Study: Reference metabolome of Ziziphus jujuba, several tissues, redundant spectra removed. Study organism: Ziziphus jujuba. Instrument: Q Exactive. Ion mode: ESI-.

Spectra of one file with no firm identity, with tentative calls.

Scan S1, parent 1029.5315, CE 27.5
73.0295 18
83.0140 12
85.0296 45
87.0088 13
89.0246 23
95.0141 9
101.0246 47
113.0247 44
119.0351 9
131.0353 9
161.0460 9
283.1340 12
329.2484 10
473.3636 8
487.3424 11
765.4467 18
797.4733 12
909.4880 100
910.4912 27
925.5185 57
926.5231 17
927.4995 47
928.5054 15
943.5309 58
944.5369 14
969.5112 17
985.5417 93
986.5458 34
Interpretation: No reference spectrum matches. No confident formula. Neutral losses: C2H4O2 to 969.5112. Small ions: 161.0460 C6H9O5-, 131.0353 C5H7O4-, 119.0351 C4H7O4-, 113.0247 C5H5O3-, 101.0246 C4H5O3-, 95.0141 C5H3O2-, 89.0246 C3H5O3-, 87.0088 C3H3O3-, 85.0296 C4H5O2-, 83.0140 C4H3O2-, 73.0295 C3H5O2-. Possible markers: 113.0247 (hexuronic acid or hexose fragment), 89.0246 (lactate).

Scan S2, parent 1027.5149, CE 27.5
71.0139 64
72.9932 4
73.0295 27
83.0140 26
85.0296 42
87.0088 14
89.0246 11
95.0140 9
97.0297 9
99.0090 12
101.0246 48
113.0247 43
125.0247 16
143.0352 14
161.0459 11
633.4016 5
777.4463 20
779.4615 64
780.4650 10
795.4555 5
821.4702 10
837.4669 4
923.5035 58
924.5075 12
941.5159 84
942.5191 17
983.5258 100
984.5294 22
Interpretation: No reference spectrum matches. No confident formula. Neutral losses: CO2 to 983.5258, C3H2O3 to 941.5159. Small ions: 161.0459 C6H9O5-, 143.0352 C6H7O4-, 125.0247 C6H5O3-, 113.0247 C5H5O3-, 101.0246 C4H5O3-, 99.0090 C4H3O3-, 97.0297 C5H5O2-, 95.0140 C5H3O2-, 89.0246 C3H5O3-, 87.0088 C3H3O3-, 85.0296 C4H5O2-, 83.0140 C4H3O2-, 73.0295 C3H5O2-, 71.0139 C3H3O2-. Possible markers: 113.0247 (hexuronic acid or hexose fragment).

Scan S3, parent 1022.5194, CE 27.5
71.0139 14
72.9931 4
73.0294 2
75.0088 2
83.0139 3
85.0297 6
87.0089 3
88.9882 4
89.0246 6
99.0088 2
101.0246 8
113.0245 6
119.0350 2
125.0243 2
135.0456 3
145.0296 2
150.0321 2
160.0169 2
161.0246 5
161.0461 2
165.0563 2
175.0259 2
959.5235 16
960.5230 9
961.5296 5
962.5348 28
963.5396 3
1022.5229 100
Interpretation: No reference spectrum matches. No confident formula. Small ions: 161.0461 C6H9O5-, 125.0243 C6H5O3-, 119.0350 C4H7O4-, 113.0245 C5H5O3-, 101.0246 C4H5O3-, 99.0088 C4H3O3-, 89.0246 C3H5O3-, 87.0089 C3H3O3-, 85.0297 C4H5O2-, 83.0139 C4H3O2-, 75.0088 C2H3O3-, 73.0294 C3H5O2-, 72.9931 C2HO3-, 71.0139 C3H3O2-. Possible markers: 113.0245 (hexuronic acid or hexose fragment), 89.0246 (lactate).

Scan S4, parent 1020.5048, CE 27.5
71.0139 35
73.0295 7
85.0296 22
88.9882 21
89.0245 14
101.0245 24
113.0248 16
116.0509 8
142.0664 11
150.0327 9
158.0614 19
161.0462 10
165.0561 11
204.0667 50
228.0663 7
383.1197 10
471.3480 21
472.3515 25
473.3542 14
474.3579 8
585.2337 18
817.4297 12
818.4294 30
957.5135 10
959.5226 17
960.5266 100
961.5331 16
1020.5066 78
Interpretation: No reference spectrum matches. No confident formula. Neutral losses: C8H13NO5 to 817.4297. Small ions: 161.0462 C6H9O5-, 142.0664 C10H8N-, 116.0509 C8H6N-, 113.0248 C5H5O3-, 101.0245 C4H5O3-, 89.0245 C3H5O3-, 85.0296 C4H5O2-, 73.0295 C3H5O2-, 71.0139 C3H3O2-. Possible markers: 113.0248 (hexuronic acid or hexose fragment).

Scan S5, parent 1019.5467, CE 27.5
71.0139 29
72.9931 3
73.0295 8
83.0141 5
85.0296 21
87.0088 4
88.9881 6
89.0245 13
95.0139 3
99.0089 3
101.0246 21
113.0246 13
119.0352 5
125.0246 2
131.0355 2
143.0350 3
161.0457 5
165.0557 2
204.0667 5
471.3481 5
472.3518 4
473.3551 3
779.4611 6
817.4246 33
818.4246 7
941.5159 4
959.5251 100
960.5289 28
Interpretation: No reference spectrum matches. No confident formula. Small ions: 113.0246 C5H5O3-, 101.0246 C4H5O3-, 89.0245 C3H5O3-, 85.0296 C4H5O2-, 73.0295 C3H5O2-, 71.0139 C3H3O2-.

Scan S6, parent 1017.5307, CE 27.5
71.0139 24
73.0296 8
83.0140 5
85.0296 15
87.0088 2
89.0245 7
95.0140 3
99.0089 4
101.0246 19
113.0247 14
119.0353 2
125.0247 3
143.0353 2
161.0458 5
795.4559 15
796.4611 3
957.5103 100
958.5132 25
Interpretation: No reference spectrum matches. No confident formula. Neutral losses: C2H4O2 to 957.5103. Small ions: 161.0458 C6H9O5-, 113.0247 C5H5O3-, 101.0246 C4H5O3-, 89.0245 C3H5O3-, 85.0296 C4H5O2-, 83.0140 C4H3O2-, 73.0296 C3H5O2-, 71.0139 C3H3O2-.

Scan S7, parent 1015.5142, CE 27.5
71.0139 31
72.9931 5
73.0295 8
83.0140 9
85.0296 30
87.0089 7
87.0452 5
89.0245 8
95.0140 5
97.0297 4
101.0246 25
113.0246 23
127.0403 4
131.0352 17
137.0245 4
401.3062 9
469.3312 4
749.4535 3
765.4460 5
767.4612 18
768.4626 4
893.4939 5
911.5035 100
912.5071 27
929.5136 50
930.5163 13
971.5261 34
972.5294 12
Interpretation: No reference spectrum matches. No confident formula. Neutral losses: CO2 to 971.5261. Small ions: 131.0352 C5H7O4-, 113.0246 C5H5O3-, 101.0246 C4H5O3-, 89.0245 C3H5O3-, 87.0089 C3H3O3-, 85.0296 C4H5O2-, 83.0140 C4H3O2-, 73.0295 C3H5O2-, 71.0139 C3H3O2-. Possible markers: 113.0246 (hexuronic acid or hexose fragment).

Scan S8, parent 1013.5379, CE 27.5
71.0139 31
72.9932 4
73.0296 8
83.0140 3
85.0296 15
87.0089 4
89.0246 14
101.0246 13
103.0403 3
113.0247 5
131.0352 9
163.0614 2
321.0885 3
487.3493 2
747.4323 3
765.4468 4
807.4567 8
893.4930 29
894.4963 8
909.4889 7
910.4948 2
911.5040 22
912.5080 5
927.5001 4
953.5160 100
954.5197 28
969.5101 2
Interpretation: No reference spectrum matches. No confident formula. Small ions: 131.0352 C5H7O4-, 113.0247 C5H5O3-, 101.0246 C4H5O3-, 89.0246 C3H5O3-, 85.0296 C4H5O2-, 73.0296 C3H5O2-, 71.0139 C3H3O2-.
